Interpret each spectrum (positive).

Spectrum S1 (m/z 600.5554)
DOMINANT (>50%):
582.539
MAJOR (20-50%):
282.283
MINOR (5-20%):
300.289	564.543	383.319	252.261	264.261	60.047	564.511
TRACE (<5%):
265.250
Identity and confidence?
Ion formula probably C36H74NO5+. Another ion of the same compound would help confirm this. Observed at 11.4 min.

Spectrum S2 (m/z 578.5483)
DOMINANT (>50%):
290.282 [C20H36N+]
MINOR (5-20%):
293.260	290.297	270.277 [C17H36NO+]	560.537 [C37H70NO2+]	95.087	109.100 [C8H13+]
What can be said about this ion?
Tentatively the lipid Cer 37:2;O2 (C37H71NO3, [M+H]+). Observed at 11.5 min.

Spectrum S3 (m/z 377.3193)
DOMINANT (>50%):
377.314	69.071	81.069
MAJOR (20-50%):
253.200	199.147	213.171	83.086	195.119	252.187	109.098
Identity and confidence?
Fragments with one fitting formula: 83.086 C6H11+, 69.071 C5H9+. No confident formula. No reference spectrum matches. Observed at 11.5 min.

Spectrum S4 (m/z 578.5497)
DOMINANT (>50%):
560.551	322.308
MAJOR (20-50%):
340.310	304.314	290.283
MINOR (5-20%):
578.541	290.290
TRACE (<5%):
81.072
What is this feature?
Ion formula probably C37H72NO3+. This scan alone may not settle the call. Observed at 11.6 min.

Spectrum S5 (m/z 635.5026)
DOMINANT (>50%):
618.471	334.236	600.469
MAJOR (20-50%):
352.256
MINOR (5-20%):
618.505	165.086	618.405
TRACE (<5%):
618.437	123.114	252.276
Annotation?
Losses from the precursor: H2O + NH3 to 600.469. Tentative formulas, best first: C34H71N2O6S+ 0.16. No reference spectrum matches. Observed at 11.6 min.

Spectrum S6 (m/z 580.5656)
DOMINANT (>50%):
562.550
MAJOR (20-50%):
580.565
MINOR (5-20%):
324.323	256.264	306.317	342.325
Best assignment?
Ion formula C37H74NO3+; adduct and structure open. Observed at 11.6 min.

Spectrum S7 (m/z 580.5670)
DOMINANT (>50%):
562.557 [C37H72NO2+]
MINOR (5-20%):
324.329 [C21H42NO+]	306.316 [C21H40N+]	256.263 [C16H34NO+]
TRACE (<5%):
310.300	338.343
Identity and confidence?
Tentatively the lipid Cer 37:1;O2 (C37H73NO3, [M+H]+). Observed at 11.6 min.

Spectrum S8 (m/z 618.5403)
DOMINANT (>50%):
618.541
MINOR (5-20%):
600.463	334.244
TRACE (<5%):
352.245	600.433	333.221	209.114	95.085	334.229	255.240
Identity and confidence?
Ion formula C37H73NNaO4+; adduct and structure open. Another ion of the same compound would help confirm this. Observed at 11.6 min.

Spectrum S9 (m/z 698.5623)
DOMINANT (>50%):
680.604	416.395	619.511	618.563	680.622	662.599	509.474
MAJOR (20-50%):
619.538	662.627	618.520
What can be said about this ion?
No confident formula. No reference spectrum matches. Observed at 11.6 min.

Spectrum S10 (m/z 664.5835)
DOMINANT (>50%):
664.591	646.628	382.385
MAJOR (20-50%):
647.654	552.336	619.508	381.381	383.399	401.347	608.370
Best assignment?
Ion formula C39H79NNaO5+; adduct and structure open. Another ion of the same compound would help confirm this. Observed at 11.7 min.

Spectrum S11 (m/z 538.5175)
DOMINANT (>50%):
282.279 [C18H36NO+]
MAJOR (20-50%):
281.051
MINOR (5-20%):
283.040	300.283	283.268	300.299
Best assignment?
Ion formula C34H68NO3+; adduct and structure open. This scan alone may not settle the call. Observed at 11.7 min.

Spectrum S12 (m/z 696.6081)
DOMINANT (>50%):
696.608 [C42H82NO6+ precursor]
MAJOR (20-50%):
678.603 [C42H80NO5+]
MINOR (5-20%):
660.597 [C42H78NO4+]	619.608 [C41H79O3+]	637.619 [C41H81O4+]	678.567	678.633	661.559	277.219 [C18H29O2+]	299.260
What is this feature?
Ion formula probably C42H82NO6+. This scan alone may not settle the call. Observed at 11.7 min.

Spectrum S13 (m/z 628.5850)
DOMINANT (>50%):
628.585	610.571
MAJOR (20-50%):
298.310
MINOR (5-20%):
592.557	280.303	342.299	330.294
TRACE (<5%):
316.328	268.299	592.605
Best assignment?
Ion formula C38H78NO5+; adduct and structure open. Observed at 11.7 min.

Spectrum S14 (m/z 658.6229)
DOMINANT (>50%):
641.595 [C42H77N2O2+]	386.341 [C26H44NO+]
MAJOR (20-50%):
358.310 [C24H40NO+]	375.336 [C24H43N2O+]
MINOR (5-20%):
403.365 [C26H47N2O+]	105.070 [C8H9+]
Annotation?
Ion formula probably C42H80N3O2+. Observed at 11.8 min.
Possible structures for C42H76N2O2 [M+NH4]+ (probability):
CCCCCCCCCCCCCCCCCC(=O)NCc1cccc(CNC(=O)CCCCCCCCCCCCCCC)c1 (in silico), p=0.20
other, p=0.80

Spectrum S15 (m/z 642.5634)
DOMINANT (>50%):
387.345 [C23H47O4+]	386.340	359.317 [C21H43O4+]	358.313
MAJOR (20-50%):
624.601	376.338	105.070 [C8H9+]	403.369	311.253	404.375 [C23H50NO4+]
Identity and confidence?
Ion formula probably C38H76NO6+. This scan alone may not settle the call. Observed at 11.8 min.

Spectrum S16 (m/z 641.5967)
DOMINANT (>50%):
386.340 [C26H44NO+]	641.593 [C42H77N2O2+ precursor]	358.309 [C24H40NO+]
MAJOR (20-50%):
375.330	403.368 [C26H47N2O+]	105.069 [C8H9+]
TRACE (<5%):
340.195
Best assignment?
Ion C42H77N2O2+, likely [M+H]+ of C42H76N2O2; structure open. Observed at 11.8 min.
Possible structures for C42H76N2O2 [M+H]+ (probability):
CCCCCCCCCCCCCCCCCC(=O)NCc1cccc(CNC(=O)CCCCCCCCCCCCCCC)c1 (in silico), p=0.21
other, p=0.79

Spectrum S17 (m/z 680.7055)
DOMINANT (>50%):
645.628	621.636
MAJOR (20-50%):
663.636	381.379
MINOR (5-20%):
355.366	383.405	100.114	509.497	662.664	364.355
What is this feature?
Losses from the precursor: C3H9N to 621.636. Fragments with one fitting formula: 100.114 C6H14N+. No confident formula. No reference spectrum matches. Observed at 11.8 min.

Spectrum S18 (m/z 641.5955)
DOMINANT (>50%):
386.342 [C26H44NO+]	641.596 [C42H77N2O2+ precursor]	358.309 [C24H40NO+]
MAJOR (20-50%):
375.331	105.070 [C8H9+]
MINOR (5-20%):
623.453	403.369 [C26H47N2O+]	623.407	403.354 [C27H47O2+]
TRACE (<5%):
383.392 [C25H51O2+]
Annotation?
Ion C42H77N2O2+, likely [M+H]+ of C42H76N2O2; structure open. Observed at 11.8 min.
Possible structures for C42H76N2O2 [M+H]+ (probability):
CCCCCCCCCCCCCCCCCC(=O)NCc1cccc(CNC(=O)CCCCCCCCCCCCCCC)c1 (in silico), p=0.21
other, p=0.79

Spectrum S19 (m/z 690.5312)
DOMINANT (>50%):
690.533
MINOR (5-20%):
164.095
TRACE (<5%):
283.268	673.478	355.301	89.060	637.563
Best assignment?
Ion formula probably C41H72NO7+. This scan alone may not settle the call. Observed at 11.8 min.

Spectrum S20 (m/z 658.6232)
DOMINANT (>50%):
641.597 [C42H77N2O2+]	358.310 [C24H40NO+]
MAJOR (20-50%):
386.342 [C26H44NO+]
MINOR (5-20%):
375.336 [C24H43N2O+]	403.370 [C26H47N2O+]	640.583	105.070 [C8H9+]
TRACE (<5%):
359.311
Which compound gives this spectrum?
Ion formula probably C42H80N3O2+. Observed at 11.9 min.
Possible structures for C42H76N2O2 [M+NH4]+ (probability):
CCCCCCCCCCCCCCCCCC(=O)NCc1cccc(CNC(=O)CCCCCCCCCCCCCCC)c1 (in silico), p=0.20
other, p=0.80

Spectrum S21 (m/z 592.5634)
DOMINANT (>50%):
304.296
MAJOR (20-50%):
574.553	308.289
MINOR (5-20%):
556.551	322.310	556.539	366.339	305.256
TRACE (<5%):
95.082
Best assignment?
Ion formula probably C38H74NO3+. This scan alone may not settle the call. Observed at 11.9 min.

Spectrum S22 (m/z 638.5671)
DOMINANT (>50%):
603.534 [C39H71O4+]
MAJOR (20-50%):
620.623	339.291 [C21H39O3+]
MINOR (5-20%):
620.593	621.489	356.365	575.541 [C38H71O3+]	381.382	365.360	100.114
What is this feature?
Ion C39H76NO5+, likely [M+NH4]+ of C39H72O5; structure open. This scan alone may not settle the call. Observed at 11.9 min.

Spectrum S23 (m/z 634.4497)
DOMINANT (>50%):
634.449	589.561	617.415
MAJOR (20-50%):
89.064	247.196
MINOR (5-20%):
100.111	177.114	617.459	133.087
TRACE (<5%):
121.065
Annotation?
Ion formula probably C33H64NO10+. This scan alone may not settle the call. Observed at 12.0 min.

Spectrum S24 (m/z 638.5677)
DOMINANT (>50%):
339.289 [C21H39O3+]	620.603	603.531 [C39H71O4+]
MAJOR (20-50%):
356.376
MINOR (5-20%):
620.654	355.364	381.395	603.557	603.588	339.339
Annotation?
Ion C39H76NO5+, likely [M+NH4]+ of C39H72O5; structure open. This scan alone may not settle the call. Observed at 12.0 min.

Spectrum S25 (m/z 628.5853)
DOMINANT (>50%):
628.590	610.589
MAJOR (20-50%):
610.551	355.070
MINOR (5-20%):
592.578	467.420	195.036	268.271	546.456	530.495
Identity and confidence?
Ion formula C38H78NO5+; adduct and structure open. This scan alone may not settle the call. Observed at 12.0 min.

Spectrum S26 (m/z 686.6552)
DOMINANT (>50%):
386.340 [C26H44NO+]	669.625 [C44H81N2O2+]
MAJOR (20-50%):
403.368 [C26H47N2O+]
MINOR (5-20%):
387.344	105.071 [C8H9+]	668.610
TRACE (<5%):
404.367
Identity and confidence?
Ion C44H84N3O2+, likely [M+NH4]+ of C44H80N2O2; structure open. Observed at 12.4 min.
Possible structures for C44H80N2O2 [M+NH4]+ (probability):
CCCCCCCCCCCCCCCCCC(=O)NCc1cccc(CNC(=O)CCCCCCCCCCCCCCCCC)c1, p=0.48
CCCCCCCCCCCCCCCCCC(=O)NCc1ccc(CNC(=O)CCCCCCCCCCCCCCCCC)cc1, p=0.03
other, p=0.49

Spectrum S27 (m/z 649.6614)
DOMINANT (>50%):
649.657 [C42H85N2O2+ precursor]
MAJOR (20-50%):
383.399 [C24H51N2O+]
MINOR (5-20%):
366.369 [C24H48NO+]	100.113 [C6H14N+]
TRACE (<5%):
117.139 [C6H17N2+]	284.303
Which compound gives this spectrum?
[M+H]+ of C42H84N2O2; a weak lead is N-[6-(octadecanoylamino)hexyl]octadecanamide, CCCCCCCCCCCCCCCCCC(=O)NCCCCCCNC(=O)CCCCCCCCCCCCCCCCC or something close to it. Class: Fatty Acyls. Observed at 12.4 min.
Possible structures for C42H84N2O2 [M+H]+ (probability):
N-[6-(octadecanoylamino)hexyl]octadecanamide, CCCCCCCCCCCCCCCCCC(=O)NCCCCCCNC(=O)CCCCCCCCCCCCCCCCC, p=0.63
other, p=0.37

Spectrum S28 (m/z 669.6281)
DOMINANT (>50%):
386.342 [C26H44NO+]	669.626 [C44H81N2O2+ precursor]
MAJOR (20-50%):
403.368 [C26H47N2O+]
MINOR (5-20%):
105.070 [C8H9+]
Best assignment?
[M+H]+ of C44H80N2O2; a weak lead is CCCCCCCCCCCCCCCCCC(=O)NCc1cccc(CNC(=O)CCCCCCCCCCCCCCCCC)c1 or something close to it. Observed at 12.4 min.
Possible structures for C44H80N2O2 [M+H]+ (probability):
CCCCCCCCCCCCCCCCCC(=O)NCc1cccc(CNC(=O)CCCCCCCCCCCCCCCCC)c1, p=0.60
other, p=0.40

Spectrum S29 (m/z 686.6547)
DOMINANT (>50%):
669.624 [C44H81N2O2+]	386.341 [C26H44NO+]
MAJOR (20-50%):
403.368 [C26H47N2O+]
MINOR (5-20%):
668.616	387.344	105.071 [C8H9+]
Which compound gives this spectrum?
Ion C44H84N3O2+, likely [M+NH4]+ of C44H80N2O2; structure open. Observed at 12.4 min.
Possible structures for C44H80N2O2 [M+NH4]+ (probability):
CCCCCCCCCCCCCCCCCC(=O)NCc1cccc(CNC(=O)CCCCCCCCCCCCCCCCC)c1, p=0.48
CCCCCCCCCCCCCCCCCC(=O)NCc1ccc(CNC(=O)CCCCCCCCCCCCCCCCC)cc1, p=0.03
other, p=0.49

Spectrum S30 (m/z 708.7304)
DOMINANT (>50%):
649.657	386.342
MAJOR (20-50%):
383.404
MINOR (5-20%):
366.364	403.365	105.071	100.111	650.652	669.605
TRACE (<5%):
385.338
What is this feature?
Losses from the precursor: C3H9N to 649.657. Fragments with one fitting formula: 100.111 C6H14N+. No confident formula. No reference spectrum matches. Observed at 12.4 min.

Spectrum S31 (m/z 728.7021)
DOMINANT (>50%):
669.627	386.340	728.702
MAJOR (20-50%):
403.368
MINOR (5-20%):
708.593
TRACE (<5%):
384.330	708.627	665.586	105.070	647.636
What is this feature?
Losses from the precursor: C3H9N to 669.627. Tentative formulas, best first: C47H90N3O2+ 0.42. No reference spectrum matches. Observed at 12.4 min.

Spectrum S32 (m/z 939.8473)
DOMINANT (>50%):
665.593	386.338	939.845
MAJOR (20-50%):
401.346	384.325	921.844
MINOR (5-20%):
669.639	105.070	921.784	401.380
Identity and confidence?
Losses from the precursor: H2O to 921.844. Fragments with one fitting formula: 105.070 C8H9+. No confident formula. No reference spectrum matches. Observed at 12.4 min.

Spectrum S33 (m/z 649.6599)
DOMINANT (>50%):
649.658 [C42H85N2O2+ precursor]
MAJOR (20-50%):
383.398 [C24H51N2O+]
MINOR (5-20%):
366.371 [C24H48NO+]	100.113 [C6H14N+]
TRACE (<5%):
117.139
What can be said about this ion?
[M+H]+ of C42H84N2O2; a weak lead is N-[6-(octadecanoylamino)hexyl]octadecanamide, CCCCCCCCCCCCCCCCCC(=O)NCCCCCCNC(=O)CCCCCCCCCCCCCCCCC or something close to it. Observed at 12.5 min.
Possible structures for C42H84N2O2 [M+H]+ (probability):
N-[6-(octadecanoylamino)hexyl]octadecanamide, CCCCCCCCCCCCCCCCCC(=O)NCCCCCCNC(=O)CCCCCCCCCCCCCCCCC, p=0.63
other, p=0.37

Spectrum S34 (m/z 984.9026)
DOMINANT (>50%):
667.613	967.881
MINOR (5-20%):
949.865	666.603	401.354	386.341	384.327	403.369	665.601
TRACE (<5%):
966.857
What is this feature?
Losses from the precursor: NH3 to 967.881, H2O + NH3 to 949.865. No confident formula. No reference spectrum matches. Observed at 12.6 min.

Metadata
Source given for the study: unidentified soil organisms
Mass spectrometer: TripleTOF 5600
Material: soil
Method: positive mode, TripleTOF 5600
Dataset: Nitrogen deposition soil samples
MassIVE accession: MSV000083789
